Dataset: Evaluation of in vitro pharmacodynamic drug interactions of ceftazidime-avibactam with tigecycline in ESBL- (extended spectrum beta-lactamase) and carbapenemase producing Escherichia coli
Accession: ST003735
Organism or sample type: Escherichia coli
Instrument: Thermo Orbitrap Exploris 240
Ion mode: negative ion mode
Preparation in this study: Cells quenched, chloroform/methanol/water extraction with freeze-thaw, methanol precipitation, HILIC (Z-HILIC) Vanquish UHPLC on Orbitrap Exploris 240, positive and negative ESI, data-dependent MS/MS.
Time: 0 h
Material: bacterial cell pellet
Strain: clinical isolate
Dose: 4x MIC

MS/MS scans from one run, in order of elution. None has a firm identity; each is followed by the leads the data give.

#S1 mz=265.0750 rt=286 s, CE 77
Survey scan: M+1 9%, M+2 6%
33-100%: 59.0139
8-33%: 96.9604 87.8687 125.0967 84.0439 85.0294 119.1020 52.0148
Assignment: C10H17O6S-; most likely C10H18O6S as [M-H]-. No structure assigned. This scan alone may not settle the call.

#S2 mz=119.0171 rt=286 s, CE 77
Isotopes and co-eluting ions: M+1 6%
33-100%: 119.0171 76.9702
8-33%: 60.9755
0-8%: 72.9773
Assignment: Mass differences fit C3H6 to 76.9702. Composition C4H7O2S-; not identified further. This scan alone may not settle the call.

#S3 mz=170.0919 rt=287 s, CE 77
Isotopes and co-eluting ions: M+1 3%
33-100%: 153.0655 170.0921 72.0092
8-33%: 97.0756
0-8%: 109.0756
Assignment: Mass differences fit NH3 to 153.0655.
